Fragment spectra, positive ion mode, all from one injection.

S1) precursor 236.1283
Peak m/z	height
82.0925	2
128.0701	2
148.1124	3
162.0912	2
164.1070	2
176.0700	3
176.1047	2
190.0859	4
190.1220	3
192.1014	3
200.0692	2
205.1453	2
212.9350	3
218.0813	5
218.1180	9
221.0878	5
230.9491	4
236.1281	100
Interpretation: Ion formula probably C13H18NO3+. Retention time: 1.2 min.

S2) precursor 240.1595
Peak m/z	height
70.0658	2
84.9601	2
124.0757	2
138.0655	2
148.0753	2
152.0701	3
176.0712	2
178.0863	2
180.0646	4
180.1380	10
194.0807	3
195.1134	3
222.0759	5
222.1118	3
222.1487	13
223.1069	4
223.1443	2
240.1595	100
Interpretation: Ion formula C13H22NO3+; adduct and structure open. This scan alone may not settle the call. Retention time: 1.2 min.

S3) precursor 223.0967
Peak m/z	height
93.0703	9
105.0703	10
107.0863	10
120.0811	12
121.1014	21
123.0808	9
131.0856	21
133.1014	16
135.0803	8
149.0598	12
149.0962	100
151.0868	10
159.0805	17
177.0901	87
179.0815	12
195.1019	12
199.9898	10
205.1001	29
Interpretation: Losses from the precursor: CO to 195.1019, CH2O2 + H2O to 159.0805, C2H2O3 to 149.0962. Small ions: 151.0868 C8H11N2O+, 149.0962 C10H13O+, 133.1014 C10H13+, 131.0856 C10H11+, 123.0808 C8H11O+, 121.1014 C9H13+, 120.0811 C8H10N+, 107.0863 C8H11+, 105.0703 C8H9+, 93.0703 C7H9+. Retention time: 1.2 min.

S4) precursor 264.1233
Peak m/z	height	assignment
84.0448	3	C4H6NO+
128.0705	2	C6H10NO2+
136.0756	2	C8H10NO+
138.0552	2	C7H8NO2+
160.1120	4	C11H14N+
190.0858	2
196.0966	8	C10H14NO3+ (C4H4O lost)
202.1226	2	C13H16NO+ (CH2O3 lost)
204.1022	2	C12H14NO2+ (C2H4O2 lost)
218.0805	2
218.1179	4	C13H16NO2+ (CH2O2 lost)
219.1116	2
220.1333	3	C13H18NO2+ (CO2 lost)
222.1121	4
246.1131	4	C14H16NO3+ (H2O lost)
246.1516	2
247.1122	2
264.1234	100	C14H18NO4+ precursor
Interpretation: C14H18NO4+; most likely C14H17NO4 as [M+H]+. No structure assigned. Retention time: 1.2 min.

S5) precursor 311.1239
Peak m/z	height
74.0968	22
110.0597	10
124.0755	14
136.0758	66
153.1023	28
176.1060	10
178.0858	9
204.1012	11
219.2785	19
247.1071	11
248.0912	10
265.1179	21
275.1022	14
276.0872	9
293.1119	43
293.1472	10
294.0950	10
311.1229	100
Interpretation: Losses from the precursor: H2O + NH3 to 276.0872. Small ions: 136.0758 C8H10NO+, 74.0968 C4H12N+. Retention time: 1.2 min.

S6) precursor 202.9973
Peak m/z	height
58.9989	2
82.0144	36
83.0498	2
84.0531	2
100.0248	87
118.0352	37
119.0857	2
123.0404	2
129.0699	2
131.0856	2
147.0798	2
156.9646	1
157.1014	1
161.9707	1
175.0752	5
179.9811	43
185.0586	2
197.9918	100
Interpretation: Reads as magnesium adduct ion (MgC4H7N2O4S+). Retention time: 1.3 min.

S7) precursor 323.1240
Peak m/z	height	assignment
74.0972	48	C4H12N+
126.0554	8	C6H8NO2+
136.0753	7	C8H10NO+
145.0639	7
174.0917	7	C11H12NO+
187.0758	7	C12H11O2+
188.1063	9
206.0806	7
216.1018	6	C13H14NO2+
224.2792	11
259.1089	9	C14H15N2O3+ (CH2O2 + H2O lost)
277.1188	19	C14H17N2O4+ (CH2O2 lost)
278.1030	11	C14H16NO5+ (CH3NO lost)
279.1340	9	C14H19N2O4+ (CO2 lost)
305.0763	9
305.1129	43
305.1486	8
323.1236	100	C15H19N2O6+ precursor
Interpretation: Ion formula probably C15H19N2O6+. Retention time: 1.3 min.

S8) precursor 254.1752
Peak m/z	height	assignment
136.0753	2	C8H10NO+
136.1120	2	C9H14N+
166.0860	3	C9H12NO2+ (C5H12O lost)
168.1385	11	C10H18NO+ (C4H6O2 lost)
180.1021	2	C10H14NO2+ (C4H10O lost)
180.1386	2	C11H18NO+ (C3H6O2 lost)
192.1389	2	C12H18NO+ (C2H6O2 lost)
194.1173	2	C11H16NO2+ (C3H8O lost)
208.0599	2
208.0970	3
218.0813	2
220.9186	2
230.9027	2
236.0918	5
236.1287	2
236.1655	7	C14H22NO2+ (H2O lost)
248.9121	5
254.1750	100	C14H24NO3+ precursor
Interpretation: Ion formula probably C14H24NO3+. This scan alone may not settle the call. Retention time: 1.3 min.

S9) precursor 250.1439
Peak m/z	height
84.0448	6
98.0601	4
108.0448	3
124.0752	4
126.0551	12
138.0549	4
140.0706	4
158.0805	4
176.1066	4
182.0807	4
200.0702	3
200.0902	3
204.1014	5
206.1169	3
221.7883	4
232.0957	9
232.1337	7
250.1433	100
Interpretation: Ion formula C14H20NO3+; adduct and structure open. This scan alone may not settle the call. Retention time: 1.3 min.

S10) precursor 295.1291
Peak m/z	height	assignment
74.0972	5	C4H12N+
147.0808	5	C10H11O+
159.0808	7	C11H11O+
175.0744	5
188.1074	5	C12H14NO+
221.0764	9
231.1126	5	C13H15N2O2+ (CH2O2 + H2O lost)
232.0974	7	C13H14NO3+ (CH5NO2 lost)
233.1275	5
249.0875	6	C12H13N2O4+ (C2H6O lost)
249.1238	9	C13H17N2O3+ (CH2O2 lost)
250.1077	7	C13H16NO4+ (CH3NO lost)
259.1082	7	C14H15N2O3+ (2 H2O lost)
277.0812	12
277.1178	33
277.1509	5
278.1024	5	C14H16NO5+ (NH3 lost)
295.1294	100	C14H19N2O5+ precursor
Interpretation: C14H19N2O5+; most likely C14H18N2O5 as [M+H]+. No structure assigned. Retention time: 1.3 min.

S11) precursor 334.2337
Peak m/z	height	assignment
57.0707	10	C4H9+
60.0452	7	C2H6NO+
70.0653	4
74.0971	100	C4H12N+
84.0450	9	C4H6NO+
111.0445	4	C6H7O2+
126.0551	51	C6H8NO2+
170.0818	5	C8H12NO3+
182.0816	4
224.2751	7
229.1191	17
279.7758	5
316.1592	5
Interpretation: Ion formula probably C15H32N3O5+. This ion alone may not settle the call. Retention time: 1.3 min.

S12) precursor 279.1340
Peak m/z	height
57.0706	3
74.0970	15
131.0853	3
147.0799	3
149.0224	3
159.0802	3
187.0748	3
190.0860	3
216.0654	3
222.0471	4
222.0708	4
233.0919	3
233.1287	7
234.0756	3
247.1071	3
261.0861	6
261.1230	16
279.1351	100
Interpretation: C14H19N2O4+; most likely C14H18N2O4 as [M+H]+. No structure assigned. Retention time: 1.3 min.

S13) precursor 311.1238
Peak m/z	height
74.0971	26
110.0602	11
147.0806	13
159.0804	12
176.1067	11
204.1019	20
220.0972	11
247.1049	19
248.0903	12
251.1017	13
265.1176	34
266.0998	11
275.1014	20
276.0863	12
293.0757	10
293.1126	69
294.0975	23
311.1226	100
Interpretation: Losses from the precursor: NH3 to 294.0975. Small ions: 147.0806 C10H11O+, 110.0602 C6H8NO+, 74.0971 C4H12N+. Retention time: 1.3 min.

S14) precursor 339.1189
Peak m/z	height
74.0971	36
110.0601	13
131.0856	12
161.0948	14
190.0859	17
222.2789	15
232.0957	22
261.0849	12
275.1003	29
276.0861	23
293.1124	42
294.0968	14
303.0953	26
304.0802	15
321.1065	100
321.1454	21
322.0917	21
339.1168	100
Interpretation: Small ions: 131.0856 C10H11+, 110.0601 C6H8NO+, 74.0971 C4H12N+. Retention time: 1.3 min.

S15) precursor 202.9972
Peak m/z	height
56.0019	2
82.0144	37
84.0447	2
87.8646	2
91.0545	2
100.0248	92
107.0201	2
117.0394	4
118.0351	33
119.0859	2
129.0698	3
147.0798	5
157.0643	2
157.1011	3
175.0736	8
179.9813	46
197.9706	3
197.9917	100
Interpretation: Reads as magnesium adduct ion (MgC4H7N2O4S+). Retention time: 1.3 min.

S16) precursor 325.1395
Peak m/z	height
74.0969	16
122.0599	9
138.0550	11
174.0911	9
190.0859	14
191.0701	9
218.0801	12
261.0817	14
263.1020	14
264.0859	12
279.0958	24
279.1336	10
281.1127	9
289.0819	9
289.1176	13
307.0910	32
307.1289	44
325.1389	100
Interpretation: Ion formula probably C15H21N2O6+. Retention time: 1.4 min.

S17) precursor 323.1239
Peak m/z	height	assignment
74.0971	36	C4H12N+
110.0603	7	C6H8NO+
124.0758	8	C7H10NO+
136.0764	9	C8H10NO+
162.0906	7
203.0694	7
224.2855	8
259.1061	13	C11H17NO6+•
260.0925	11	C14H14NO4+ (CH5NO2 lost)
261.1225	7
262.1082	8	C14H16NO4+ (CH3NO2 lost)
263.1014	13
277.1184	24	C14H17N2O4+ (CH2O2 lost)
287.1012	9
305.1129	53
305.1507	16
306.0990	8	C15H16NO6+ (NH3 lost)
323.1232	100	C15H19N2O6+ precursor
Interpretation: Ion formula probably C15H19N2O6+. Retention time: 1.4 min.

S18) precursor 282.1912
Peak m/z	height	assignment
57.0705	5	C4H9+
74.0970	100
149.0959	3
151.0751	3
174.0919	3
190.0855	4
194.1171	4
208.0958	3
218.0811	4
218.1167	3
218.8922	10
222.1474	4
236.0920	3
236.1283	6
246.0765	3
246.1124	5
264.0881	7
264.1236	6
Interpretation: Ion formula probably C12H28NO6+. This spectrum alone may not be enough to confirm it. Retention time: 1.4 min.

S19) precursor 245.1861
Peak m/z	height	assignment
69.0705	9	C5H9+
74.0971	12	C4H12N+
79.0548	4	C6H7+
96.0812	10	C6H10N+
97.0650	4
100.1121	3
113.1077	2
114.0916	100	C6H12NO+
115.0760	4	C6H11O2+
132.1021	26	C6H14NO2+
155.0845	2
198.9272	4
199.0751	3
216.9363	3
217.1341	4
227.1757	14	C12H23N2O2+ (H2O lost)
228.1594	65	C12H22NO3+ (NH3 lost)
245.1864	37	C12H25N2O3+ precursor
Interpretation: [M+H]+ of C12H24N2O3; best candidate, uncertain: N-(6-aminohexanoyl)-6-aminohexanoic acid, NCCCCCC(=O)NCCCCCC(=O)O. Retention time: 1.4 min.
Ranked candidates for C12H24N2O3 [M+H]+: 57% N-(6-aminohexanoyl)-6-aminohexanoic acid, NCCCCCC(=O)NCCCCCC(=O)O; 43% other

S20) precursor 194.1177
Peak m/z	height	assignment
58.0657	4	C3H8N+
120.0809	3	C8H10N+ (C3H6O2 lost)
121.0887	3
134.0965	2	C9H12N+ (C2H4O2 lost)
135.0441	11	C8H7O2+ (C3H9N lost)
138.0546	2	C7H8NO2+ (C4H8 lost)
145.0345	2
148.0757	5	C9H10NO+ (C2H6O lost)
148.1120	14	C10H14N+ (CH2O2 lost)
152.0568	2
162.0546	3
162.0923	2	C10H12NO+ (CH4O lost)
166.0496	2
166.0856	3
176.0339	3
176.0700	4
176.1067	34	C11H14NO+ (H2O lost)
194.1173	100	C11H16NO2+ precursor
Interpretation: Ion formula C11H16NO2+; adduct and structure open. This scan alone may not settle the call. Retention time: 1.4 min.

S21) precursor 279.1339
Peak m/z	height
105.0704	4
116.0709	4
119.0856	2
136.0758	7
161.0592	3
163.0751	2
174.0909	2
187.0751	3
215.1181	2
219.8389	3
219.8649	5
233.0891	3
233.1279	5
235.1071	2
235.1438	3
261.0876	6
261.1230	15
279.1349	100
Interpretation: Ion formula probably C14H19N2O4+. Retention time: 1.4 min.

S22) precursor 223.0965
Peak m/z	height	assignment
93.0701	10	C7H9+
105.0700	7	C8H9+
107.0859	7	C8H11+
121.0647	11	C8H9O+
121.1015	17	C9H13+
123.0804	12	C8H11O+
131.0856	20	C10H11+ (C2H4O4 lost)
133.1010	11	C10H13+ (C2H2O4 lost)
135.0803	10	C9H11O+ (C3H4O3 lost)
149.0594	12	C9H9O2+ (C3H6O2 lost)
149.0962	100	C10H13O+ (C2H2O3 lost)
159.0804	18	C11H11O+ (CH2O2 + H2O lost)
177.0902	77
195.1013	13	C11H15O3+ (CO lost)
205.0608	10
205.0968	23
205.1334	16
219.8319	17
Interpretation: C12H15O4+; most likely C12H14O4 as [M+H]+. No structure assigned. Retention time: 1.4 min.

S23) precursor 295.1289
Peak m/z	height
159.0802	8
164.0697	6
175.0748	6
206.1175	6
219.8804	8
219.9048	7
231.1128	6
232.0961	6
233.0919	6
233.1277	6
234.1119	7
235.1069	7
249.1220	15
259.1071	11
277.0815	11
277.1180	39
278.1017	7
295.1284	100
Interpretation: C14H19N2O5+; most likely C14H18N2O5 as [M+H]+. No structure assigned. Retention time: 1.4 min.

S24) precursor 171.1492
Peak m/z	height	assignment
55.0550	14	C4H7+
69.0705	3
72.0450	83	C3H6NO+ (C6H13N lost)
79.0548	7	C6H7+ (C3H12N2O lost)
81.0704	3
83.0495	6	C5H7O+ (C4H12N2 lost)
83.0861	27	C6H11+ (C3H8N2O lost)
89.0715	100	C3H9N2O+ (C6H10 lost)
95.0494	4
97.0650	7	C6H9O+ (C3H10N2 lost)
111.0445	16
112.0762	4
125.0598	11
125.9616	3
126.0918	3
143.0856	4
153.0547	7
171.1493	99	C9H19N2O+ precursor
Interpretation: [M+H]+ of C9H18N2O; best candidate, uncertain: 3-Cyclohexyl-1,1-dimethylurea, CN(C)C(=O)NC1CCCCC1. Retention time: 1.5 min.
Ranked candidates for C9H18N2O [M+H]+: 55% 3-Cyclohexyl-1,1-dimethylurea, CN(C)C(=O)NC1CCCCC1; 45% other

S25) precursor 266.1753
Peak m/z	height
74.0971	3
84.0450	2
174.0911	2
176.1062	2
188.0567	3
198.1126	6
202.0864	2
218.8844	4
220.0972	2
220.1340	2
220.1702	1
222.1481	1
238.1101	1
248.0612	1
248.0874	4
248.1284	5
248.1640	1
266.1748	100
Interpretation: Ion formula probably C15H24NO3+. Retention time: 1.5 min.

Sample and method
Source given for the study: environmental samples
Mass spectrometer: Q Exactive
Run details: setting: CTD cast seawater; material: seawater dissolved organic matter (PPL extract); method: LC-MS/MS positive mode, Q Exactive
Data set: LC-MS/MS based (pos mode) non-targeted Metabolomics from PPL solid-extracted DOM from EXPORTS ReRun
Tags: dom, EXPORTS, Marine Metabolomics
MassIVE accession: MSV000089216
